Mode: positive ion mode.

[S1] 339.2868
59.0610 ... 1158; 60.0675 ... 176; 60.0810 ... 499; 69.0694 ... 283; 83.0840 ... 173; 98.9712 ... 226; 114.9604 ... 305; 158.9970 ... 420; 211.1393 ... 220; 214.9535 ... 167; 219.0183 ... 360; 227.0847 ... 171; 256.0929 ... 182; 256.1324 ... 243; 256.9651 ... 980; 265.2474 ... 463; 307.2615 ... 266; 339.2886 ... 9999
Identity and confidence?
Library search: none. Formula: undetermined. Low-mass fragments fit 69.0694 C5H9+, 60.0810 C3H10N+, 59.0610 C2H7N2+. RT = 172 s

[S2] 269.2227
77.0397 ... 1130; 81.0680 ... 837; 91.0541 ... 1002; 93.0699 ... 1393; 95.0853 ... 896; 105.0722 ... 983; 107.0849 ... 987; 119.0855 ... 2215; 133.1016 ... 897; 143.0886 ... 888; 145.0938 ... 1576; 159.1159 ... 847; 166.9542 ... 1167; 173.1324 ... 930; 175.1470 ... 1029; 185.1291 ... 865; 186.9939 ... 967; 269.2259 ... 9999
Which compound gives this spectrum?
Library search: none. Formula: undetermined. Low-mass fragments fit 119.0855 C9H11+, 93.0699 C7H9+, 91.0541 C7H7+. RT = 159 s

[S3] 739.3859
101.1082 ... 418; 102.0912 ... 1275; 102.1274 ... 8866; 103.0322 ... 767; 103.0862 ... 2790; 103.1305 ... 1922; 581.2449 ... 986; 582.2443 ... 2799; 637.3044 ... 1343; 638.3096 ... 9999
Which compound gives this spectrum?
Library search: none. Formula: undetermined. Low-mass fragments fit 103.0862 C4H11N2O+, 102.1274 C6H16N+. RT = 158 s

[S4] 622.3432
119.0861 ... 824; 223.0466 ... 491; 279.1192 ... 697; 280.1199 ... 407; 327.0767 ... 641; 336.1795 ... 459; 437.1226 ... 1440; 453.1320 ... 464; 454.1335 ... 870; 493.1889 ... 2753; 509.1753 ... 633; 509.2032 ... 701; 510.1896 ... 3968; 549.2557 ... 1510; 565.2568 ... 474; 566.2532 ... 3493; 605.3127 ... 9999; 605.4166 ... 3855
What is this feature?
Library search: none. Formula: undetermined. Mass differences fit NH3 to 605.3127. Low-mass fragments fit 119.0861 C9H11+. RT = 312 s

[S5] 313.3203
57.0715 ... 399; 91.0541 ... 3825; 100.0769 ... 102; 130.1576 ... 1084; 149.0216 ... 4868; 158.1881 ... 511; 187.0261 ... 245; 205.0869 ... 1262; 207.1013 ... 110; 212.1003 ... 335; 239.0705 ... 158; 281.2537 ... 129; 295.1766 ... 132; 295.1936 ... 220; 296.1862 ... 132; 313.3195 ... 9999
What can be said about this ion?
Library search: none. Formula: undetermined. Low-mass fragments fit 130.1576 C8H20N+, 91.0541 C7H7+. RT = 180 s

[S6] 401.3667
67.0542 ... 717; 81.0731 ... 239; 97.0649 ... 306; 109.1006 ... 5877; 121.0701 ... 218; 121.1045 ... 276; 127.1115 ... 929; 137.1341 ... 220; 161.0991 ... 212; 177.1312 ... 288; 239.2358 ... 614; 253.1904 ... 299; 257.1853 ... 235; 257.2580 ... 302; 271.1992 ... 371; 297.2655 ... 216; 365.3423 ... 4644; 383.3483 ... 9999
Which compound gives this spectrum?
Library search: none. Formula: undetermined. Mass differences fit 2 H2O to 365.3423. Low-mass fragments fit 109.1006 C8H13+, 67.0542 C5H7+. RT = 222 s

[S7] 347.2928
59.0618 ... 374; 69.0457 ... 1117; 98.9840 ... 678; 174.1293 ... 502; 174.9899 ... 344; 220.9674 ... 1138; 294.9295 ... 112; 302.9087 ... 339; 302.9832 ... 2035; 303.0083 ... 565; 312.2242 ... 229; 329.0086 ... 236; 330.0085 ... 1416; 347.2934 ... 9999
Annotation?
Best ion formula, uncertain: C21H40NaO2+. This ion alone may not settle the call. RT = 245 s

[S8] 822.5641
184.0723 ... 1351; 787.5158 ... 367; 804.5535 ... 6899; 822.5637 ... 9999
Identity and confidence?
Main product ions: 804.5535 C46H79NO8P+, 184.0723 C5H15NO4P+. Probably PC 38:6;O, C46H80NO9P, as [M+H]+. RT = 270 s

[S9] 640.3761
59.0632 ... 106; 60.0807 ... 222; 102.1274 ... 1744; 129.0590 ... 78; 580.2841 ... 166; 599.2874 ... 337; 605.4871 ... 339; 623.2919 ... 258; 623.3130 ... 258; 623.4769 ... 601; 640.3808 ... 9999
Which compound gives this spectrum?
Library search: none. Formula: undetermined. Low-mass fragments fit 102.1274 C6H16N+, 60.0807 C3H10N+. RT = 181 s

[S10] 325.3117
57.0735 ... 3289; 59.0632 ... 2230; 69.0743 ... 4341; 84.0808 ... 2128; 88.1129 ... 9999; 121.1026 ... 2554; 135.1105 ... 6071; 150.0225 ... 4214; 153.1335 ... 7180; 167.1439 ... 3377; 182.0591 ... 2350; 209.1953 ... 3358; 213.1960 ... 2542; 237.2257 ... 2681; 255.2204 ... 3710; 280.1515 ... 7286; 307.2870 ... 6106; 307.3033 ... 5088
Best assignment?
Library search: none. Formula: undetermined. Low-mass fragments fit 167.1439 C11H19O+, 88.1129 C5H14N+, 84.0808 C5H10N+. RT = 245 s

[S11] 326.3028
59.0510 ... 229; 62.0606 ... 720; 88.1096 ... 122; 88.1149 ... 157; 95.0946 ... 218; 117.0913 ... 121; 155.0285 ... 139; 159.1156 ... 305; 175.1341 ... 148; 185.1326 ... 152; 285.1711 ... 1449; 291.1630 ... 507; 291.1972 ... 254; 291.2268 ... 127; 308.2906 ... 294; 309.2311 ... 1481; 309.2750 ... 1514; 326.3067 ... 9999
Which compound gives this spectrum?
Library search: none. Formula: undetermined. Mass differences fit NH3 to 309.2750, H2O to 308.2906. Low-mass fragments fit 117.0913 C6H13O2+, 62.0606 C2H8NO+. RT = 157 s

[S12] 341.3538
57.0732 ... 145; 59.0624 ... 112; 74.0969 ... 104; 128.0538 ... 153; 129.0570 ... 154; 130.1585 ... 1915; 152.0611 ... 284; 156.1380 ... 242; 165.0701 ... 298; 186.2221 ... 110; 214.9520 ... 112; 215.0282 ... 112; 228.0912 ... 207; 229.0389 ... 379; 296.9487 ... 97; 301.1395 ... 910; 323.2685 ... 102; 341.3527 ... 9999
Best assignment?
Tentatively 1,1-dibutyl-3-dodecylurea, CCCCCCCCCCCCNC(=O)N(CCCC)CCCC or a related isomer (C21H44N2O, [M+H]+). Class: Organic carbonic acids and derivatives. A better scan would help confirm this. RT = 238 s.
Chance of each structure for C21H44N2O [M+H]+: 1,1-dibutyl-3-dodecylurea, CCCCCCCCCCCCNC(=O)N(CCCC)CCCC, p=0.55 | something else, p=0.45

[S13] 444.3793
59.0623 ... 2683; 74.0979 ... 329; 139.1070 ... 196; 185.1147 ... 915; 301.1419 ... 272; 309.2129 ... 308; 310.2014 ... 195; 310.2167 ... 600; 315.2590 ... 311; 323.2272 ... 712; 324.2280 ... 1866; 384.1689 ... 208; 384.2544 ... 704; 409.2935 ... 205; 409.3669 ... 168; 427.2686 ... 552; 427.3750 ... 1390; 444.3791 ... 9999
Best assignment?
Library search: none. Formula: undetermined. RT = 203 s

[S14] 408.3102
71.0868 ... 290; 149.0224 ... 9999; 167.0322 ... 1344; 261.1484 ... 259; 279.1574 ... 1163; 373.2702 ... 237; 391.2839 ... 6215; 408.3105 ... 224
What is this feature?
Fragment formulas: 391.2839 C24H39O4+, 279.1574 C16H23O4+, 149.0224 C8H5O3+. Likely formula C24H38O4 ([M+NH4]+, ion C24H42NO4+). Class: Benzene and substituted derivatives. RT = 315 s.
Chance of each structure for C24H38O4 [M+NH4]+: Bis(2-ethylhexyl) terephthalate, CCCCC(CC)COC(=O)c1ccc(C(=O)OCC(CC)CCCC)cc1, p=0.30 | bis(2-ethylhexyl) benzene-1,3-dicarboxylate, CCCCC(CC)COC(=O)c1cccc(C(=O)OCC(CC)CCCC)c1, p=0.09 | dioctyl benzene-1,4-dicarboxylate, CCCCCCCCOC(=O)c1ccc(C(=O)OCCCCCCCC)cc1, p=0.06 | bis(6-methylheptyl) benzene-1,3-dicarboxylate, CC(C)CCCCCOC(=O)c1cccc(C(=O)OCCCCCC(C)C)c1, p=0.04 | dioctyl benzene-1,3-dicarboxylate, CCCCCCCCOC(=O)c1cccc(C(=O)OCCCCCCCC)c1, p=0.04 | something else, p=0.47

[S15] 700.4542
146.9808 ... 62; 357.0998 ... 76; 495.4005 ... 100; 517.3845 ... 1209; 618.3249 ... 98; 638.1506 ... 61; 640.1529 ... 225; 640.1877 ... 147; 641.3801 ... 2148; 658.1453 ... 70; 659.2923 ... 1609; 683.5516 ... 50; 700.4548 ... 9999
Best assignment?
A weak lead: PC 27:1;O, C35H68NO9P, [M+Na]+. RT = 196 s

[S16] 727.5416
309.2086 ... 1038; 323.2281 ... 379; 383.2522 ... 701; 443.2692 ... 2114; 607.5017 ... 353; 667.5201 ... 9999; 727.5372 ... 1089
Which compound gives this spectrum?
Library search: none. Ranked ion formulas (unconfirmed): C40H76N2O7P+ (score 0.11, explains 92%). Mass differences fit C2H4O2 to 667.5201. RT = 196 s

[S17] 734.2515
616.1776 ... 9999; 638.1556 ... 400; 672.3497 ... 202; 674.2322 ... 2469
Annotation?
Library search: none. Ranked ion formulas (unconfirmed): C31H44NO19+ (score 0.15, explains 88%). RT = 204 s

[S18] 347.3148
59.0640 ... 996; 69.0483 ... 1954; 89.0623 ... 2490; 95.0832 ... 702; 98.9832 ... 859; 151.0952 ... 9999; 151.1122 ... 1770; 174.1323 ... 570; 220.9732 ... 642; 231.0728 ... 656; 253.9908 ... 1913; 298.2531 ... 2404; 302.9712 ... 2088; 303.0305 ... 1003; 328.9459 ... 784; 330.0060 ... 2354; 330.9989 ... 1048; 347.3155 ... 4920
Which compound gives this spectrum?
Tentatively 2-[2-(2-tetradecoxyethoxy)ethoxy]ethanol, CCCCCCCCCCCCCCOCCOCCOCCO or a related isomer (C20H42O4, [M+H]+). RT = 164 s

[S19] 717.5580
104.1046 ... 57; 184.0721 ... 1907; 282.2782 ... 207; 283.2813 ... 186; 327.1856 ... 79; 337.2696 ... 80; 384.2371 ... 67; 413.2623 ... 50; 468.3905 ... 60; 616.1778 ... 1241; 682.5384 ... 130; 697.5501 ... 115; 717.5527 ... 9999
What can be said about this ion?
Probably SM 34:2;O3, C39H77N2O7P, as [M+H]+. This ion alone may not settle the call. RT = 308 s

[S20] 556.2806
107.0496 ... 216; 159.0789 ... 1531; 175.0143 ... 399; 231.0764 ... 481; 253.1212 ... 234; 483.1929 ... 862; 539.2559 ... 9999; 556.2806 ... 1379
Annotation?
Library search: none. Ranked ion formulas (unconfirmed): C33H38N3O5+ (score 0.17, explains 92%). RT = 178 s

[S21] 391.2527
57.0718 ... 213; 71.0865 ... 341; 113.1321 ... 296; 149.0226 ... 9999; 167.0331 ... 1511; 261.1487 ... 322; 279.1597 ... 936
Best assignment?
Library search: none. Ranked ion formulas (unconfirmed): C20H39O5S+ (score 0.27, explains 75%). RT = 243 s

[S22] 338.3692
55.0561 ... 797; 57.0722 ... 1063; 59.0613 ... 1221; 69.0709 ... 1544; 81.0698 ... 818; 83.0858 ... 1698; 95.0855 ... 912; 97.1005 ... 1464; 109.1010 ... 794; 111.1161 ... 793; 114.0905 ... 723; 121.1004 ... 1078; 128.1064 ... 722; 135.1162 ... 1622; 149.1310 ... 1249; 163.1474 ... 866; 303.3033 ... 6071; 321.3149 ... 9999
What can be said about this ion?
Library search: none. Formula: undetermined. Low-mass fragments fit 135.1162 C10H15+, 83.0858 C6H11+, 69.0709 C5H9+. RT = 274 s

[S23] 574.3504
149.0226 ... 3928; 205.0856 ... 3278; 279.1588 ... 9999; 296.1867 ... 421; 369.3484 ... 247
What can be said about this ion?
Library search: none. Ranked ion formulas (unconfirmed): C29H53NO8P+ (score 0.27, explains 95%). RT = 262 s

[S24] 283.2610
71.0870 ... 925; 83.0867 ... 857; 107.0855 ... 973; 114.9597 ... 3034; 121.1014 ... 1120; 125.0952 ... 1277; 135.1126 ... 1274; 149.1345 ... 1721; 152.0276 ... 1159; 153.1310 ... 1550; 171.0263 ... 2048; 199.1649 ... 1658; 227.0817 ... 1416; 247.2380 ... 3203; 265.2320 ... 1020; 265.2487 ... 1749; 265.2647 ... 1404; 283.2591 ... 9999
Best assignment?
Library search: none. Formula: undetermined. Mass differences fit H2O to 265.2487, 2 H2O to 247.2380. RT = 185 s

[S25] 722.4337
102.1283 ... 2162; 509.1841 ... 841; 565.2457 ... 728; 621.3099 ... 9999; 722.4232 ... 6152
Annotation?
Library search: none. Ranked ion formulas (unconfirmed): C35H64NO14+ (score 0.27, explains 96%). Low-mass fragments fit 102.1283 C6H16N+. RT = 284 s

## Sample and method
Source: Mus musculus
Material: plasma
Treatment: high-fat diet plus streptozotocin
Strain: C57BL/6
Time: 24 weeks of age
Title: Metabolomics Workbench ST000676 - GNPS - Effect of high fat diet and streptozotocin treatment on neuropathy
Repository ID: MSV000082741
